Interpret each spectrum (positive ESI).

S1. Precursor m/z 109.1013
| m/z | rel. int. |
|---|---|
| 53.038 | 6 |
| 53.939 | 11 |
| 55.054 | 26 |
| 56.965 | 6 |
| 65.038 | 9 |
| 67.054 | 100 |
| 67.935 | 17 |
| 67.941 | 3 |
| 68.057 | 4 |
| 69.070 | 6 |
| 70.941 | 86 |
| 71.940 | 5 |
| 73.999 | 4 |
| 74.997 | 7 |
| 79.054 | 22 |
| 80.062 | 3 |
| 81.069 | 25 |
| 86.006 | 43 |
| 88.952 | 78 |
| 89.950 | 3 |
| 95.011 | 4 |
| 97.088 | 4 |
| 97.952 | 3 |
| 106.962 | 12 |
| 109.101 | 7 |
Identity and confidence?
Composition C8H13+; not identified further. This scan alone may not settle the call. Much of the strong signal is not assigned to this ion. RT = 13.3 min

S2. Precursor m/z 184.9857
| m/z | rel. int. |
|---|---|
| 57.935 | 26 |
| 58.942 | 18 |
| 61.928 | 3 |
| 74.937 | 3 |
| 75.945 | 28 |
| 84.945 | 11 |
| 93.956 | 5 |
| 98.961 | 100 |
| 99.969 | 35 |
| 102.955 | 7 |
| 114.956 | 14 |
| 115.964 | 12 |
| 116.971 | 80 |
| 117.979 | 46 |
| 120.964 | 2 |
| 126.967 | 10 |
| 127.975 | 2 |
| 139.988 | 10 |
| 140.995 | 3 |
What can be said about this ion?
Likely inorganic or metal-containing ion. RT = 13.3 min

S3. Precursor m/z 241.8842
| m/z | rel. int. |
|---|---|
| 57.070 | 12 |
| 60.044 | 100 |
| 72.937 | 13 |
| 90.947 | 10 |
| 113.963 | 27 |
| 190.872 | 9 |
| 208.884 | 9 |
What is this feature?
Likely inorganic or metal-containing ion. RT = 13.2 min

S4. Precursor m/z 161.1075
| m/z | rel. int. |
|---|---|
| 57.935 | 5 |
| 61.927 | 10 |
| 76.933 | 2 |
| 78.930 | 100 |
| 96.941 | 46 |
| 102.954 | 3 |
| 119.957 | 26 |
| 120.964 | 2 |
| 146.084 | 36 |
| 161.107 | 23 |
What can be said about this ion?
Ion C10H13N2+, likely [M+H]+ of C10H12N2; structure open. Much of the strong signal is not assigned to this ion. RT = 13.1 min

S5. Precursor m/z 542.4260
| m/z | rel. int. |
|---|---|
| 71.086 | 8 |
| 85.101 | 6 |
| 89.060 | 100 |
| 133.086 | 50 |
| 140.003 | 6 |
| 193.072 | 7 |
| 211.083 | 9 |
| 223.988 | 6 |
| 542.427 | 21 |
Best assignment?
Tentatively CCCCCCCCCCCOCCOCCOCCOCCOCCOCCOCCOCCO or a related isomer (C27H56O9, [M+NH4]+). Likely class: Organooxygen compounds. RT = 13.1 min.
Assigned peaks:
  542.427 C27H60NO9+ (precursor)
  133.086 C6H13O3+
  89.060 C4H9O2+
  85.101 C6H13+
  71.086 C5H11+
Ranked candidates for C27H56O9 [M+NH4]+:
  CCCCCCCCCCCOCCOCCOCCOCCOCCOCCOCCOCCO, p=56%
  other, p=44%

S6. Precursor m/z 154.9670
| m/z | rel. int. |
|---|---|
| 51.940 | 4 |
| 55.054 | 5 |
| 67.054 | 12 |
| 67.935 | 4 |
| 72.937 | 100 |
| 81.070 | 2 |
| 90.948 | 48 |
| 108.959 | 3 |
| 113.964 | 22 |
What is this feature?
Likely inorganic or metal-containing ion. RT = 13.2 min

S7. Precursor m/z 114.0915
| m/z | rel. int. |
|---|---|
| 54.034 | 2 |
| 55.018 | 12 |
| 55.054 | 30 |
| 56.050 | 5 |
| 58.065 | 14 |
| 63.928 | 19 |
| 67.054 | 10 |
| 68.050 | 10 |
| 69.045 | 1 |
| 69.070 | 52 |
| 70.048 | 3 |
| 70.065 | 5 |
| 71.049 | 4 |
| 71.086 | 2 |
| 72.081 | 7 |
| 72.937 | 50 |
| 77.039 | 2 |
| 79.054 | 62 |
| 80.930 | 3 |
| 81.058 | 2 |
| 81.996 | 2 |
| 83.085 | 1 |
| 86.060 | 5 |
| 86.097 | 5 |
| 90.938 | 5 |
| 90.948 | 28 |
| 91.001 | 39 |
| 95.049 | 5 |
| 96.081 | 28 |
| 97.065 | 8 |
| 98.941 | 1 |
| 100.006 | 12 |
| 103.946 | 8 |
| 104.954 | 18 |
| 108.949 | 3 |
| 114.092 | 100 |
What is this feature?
Ion C6H12NO+, likely [M+H]+ of C6H11NO; structure open. RT = 13.1 min.
Assigned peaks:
  114.092 C6H12NO+ (precursor)
  97.065 C6H9O+ (loss of NH3)
  96.081 C6H10N+ (loss of H2O)
  86.097 C5H12N+ (loss of CO)
  86.060 C4H8NO+ (loss of C2H4)
  79.054 C6H7+ (loss of H2O + NH3)
  72.081 C4H10N+ (loss of C2H2O)
  71.049 C4H7O+ (loss of C2H5N)
  70.065 C4H8N+ (loss of C2H4O)
  69.070 C5H9+ (loss of CH3NO)
  68.050 C4H6N+ (loss of C2H6O)
  67.054 C5H7+ (loss of CH5NO)
  58.065 C3H8N+ (loss of C3H4O)
  56.050 C3H6N+ (loss of C3H6O)
  55.054 C4H7+ (loss of C2H5NO)
  55.018 C3H3O+ (loss of C3H9N)
Ranked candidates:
  Caprolactam, OC1=NCCCCC1 as [M+H]+, p=12%
  Aminocaproic acid, NCCCCCC(=O)O as [M+H-H2O]+, p=4%
  Leucine, CC(C)CC(N)C(=O)O as [M+H-H2O]+, p=4%
  3-iminohexan-2-one, CCCC(=N)C(C)=O as [M+H]+, p=3%
  other, p=77%

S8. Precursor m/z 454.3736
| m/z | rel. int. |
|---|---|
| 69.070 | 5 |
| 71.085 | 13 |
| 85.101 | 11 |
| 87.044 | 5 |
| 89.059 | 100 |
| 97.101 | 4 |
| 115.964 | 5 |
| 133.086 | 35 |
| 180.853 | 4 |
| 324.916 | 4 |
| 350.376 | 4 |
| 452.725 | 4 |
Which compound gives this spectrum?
Tentatively CCCCCCCCCCCOCCOCCOCCOCCOCCOCCO or a related isomer (C23H48O7, [M+NH4]+). Likely class: Organooxygen compounds. RT = 13.1 min.
Assigned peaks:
  133.086 C6H13O3+
  89.059 C4H9O2+
  87.044 C4H7O2+
  85.101 C6H13+
  71.085 C5H11+
  69.070 C5H9+
Ranked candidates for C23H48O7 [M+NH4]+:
  CCCCCCCCCCCOCCOCCOCCOCCOCCOCCO, p=63%
  other, p=37%

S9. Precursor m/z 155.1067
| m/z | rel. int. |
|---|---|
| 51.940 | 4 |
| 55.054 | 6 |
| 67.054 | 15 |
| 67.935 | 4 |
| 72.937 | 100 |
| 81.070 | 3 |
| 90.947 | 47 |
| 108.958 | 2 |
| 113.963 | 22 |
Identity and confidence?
Ion C9H15O2+, likely [M+H]+ of C9H14O2; structure open. Much of the strong signal is not assigned to this ion. RT = 13.2 min

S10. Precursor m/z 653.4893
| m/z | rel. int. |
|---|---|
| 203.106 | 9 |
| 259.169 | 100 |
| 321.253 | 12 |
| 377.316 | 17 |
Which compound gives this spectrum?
Best ion formula, uncertain: C40H65N2O5+. This ion alone may not settle the call. RT = 13.2 min.
Assigned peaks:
  377.316 C23H41N2O2+
  321.253 C19H33N2O2+
  259.169 C17H23O2+
  203.106 C13H15O2+

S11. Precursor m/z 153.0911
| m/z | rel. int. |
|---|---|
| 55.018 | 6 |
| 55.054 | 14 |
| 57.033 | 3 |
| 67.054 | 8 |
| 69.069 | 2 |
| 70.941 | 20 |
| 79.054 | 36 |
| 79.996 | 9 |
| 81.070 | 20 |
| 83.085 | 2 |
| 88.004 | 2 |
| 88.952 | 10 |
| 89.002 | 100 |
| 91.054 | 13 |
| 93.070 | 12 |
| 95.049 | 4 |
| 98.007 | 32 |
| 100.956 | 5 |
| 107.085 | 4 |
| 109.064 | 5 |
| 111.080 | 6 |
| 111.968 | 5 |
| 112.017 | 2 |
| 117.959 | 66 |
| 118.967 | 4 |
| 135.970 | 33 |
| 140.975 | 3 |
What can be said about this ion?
Composition C9H13O2+; not identified further. This scan alone may not settle the call. Much of the strong signal is not assigned to this ion. RT = 13.2 min

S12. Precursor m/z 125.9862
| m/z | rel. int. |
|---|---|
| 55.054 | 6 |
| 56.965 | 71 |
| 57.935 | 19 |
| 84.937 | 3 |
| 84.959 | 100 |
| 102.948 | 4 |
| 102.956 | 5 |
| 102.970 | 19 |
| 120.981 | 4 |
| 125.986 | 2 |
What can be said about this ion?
Likely inorganic or metal-containing ion. RT = 13.2 min

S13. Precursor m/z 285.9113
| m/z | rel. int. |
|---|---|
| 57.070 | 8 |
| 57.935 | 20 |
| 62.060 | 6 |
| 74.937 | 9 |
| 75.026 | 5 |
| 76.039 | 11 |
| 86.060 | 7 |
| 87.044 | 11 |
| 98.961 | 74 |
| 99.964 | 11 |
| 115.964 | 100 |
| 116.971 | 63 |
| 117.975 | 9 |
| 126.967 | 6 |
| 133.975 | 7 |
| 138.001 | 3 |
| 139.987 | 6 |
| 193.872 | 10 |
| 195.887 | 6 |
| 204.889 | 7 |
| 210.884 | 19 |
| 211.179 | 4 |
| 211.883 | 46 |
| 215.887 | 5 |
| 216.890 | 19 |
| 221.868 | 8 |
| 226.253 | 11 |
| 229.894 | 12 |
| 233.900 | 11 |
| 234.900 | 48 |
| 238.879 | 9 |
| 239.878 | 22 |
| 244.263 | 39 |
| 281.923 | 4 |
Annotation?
Likely inorganic or metal-containing ion. RT = 13.3 min

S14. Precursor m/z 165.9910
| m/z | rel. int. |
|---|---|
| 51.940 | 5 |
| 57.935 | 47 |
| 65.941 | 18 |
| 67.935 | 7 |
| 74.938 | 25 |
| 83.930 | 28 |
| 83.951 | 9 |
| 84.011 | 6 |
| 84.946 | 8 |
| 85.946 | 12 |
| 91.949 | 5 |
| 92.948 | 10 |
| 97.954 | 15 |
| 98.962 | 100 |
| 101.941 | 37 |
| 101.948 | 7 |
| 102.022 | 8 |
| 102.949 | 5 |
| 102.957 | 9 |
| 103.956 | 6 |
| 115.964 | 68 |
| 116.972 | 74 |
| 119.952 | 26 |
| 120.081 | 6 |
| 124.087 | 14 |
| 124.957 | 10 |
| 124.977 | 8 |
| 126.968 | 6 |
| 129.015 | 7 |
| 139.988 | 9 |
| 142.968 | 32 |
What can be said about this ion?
Likely inorganic or metal-containing ion. RT = 13.3 min

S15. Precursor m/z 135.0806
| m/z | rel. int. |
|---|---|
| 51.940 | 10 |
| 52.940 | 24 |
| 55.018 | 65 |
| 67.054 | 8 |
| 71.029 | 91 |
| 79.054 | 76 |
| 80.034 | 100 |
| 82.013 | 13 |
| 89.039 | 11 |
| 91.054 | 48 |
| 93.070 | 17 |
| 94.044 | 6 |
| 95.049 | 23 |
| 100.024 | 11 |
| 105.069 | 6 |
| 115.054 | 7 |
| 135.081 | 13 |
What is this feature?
Composition C9H11O+; not identified further. RT = 13.2 min

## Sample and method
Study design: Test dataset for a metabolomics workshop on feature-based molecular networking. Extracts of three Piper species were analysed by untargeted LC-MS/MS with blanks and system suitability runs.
Run type: blank
Method: Orbitrap ID-X, LC-MS/MS
Project: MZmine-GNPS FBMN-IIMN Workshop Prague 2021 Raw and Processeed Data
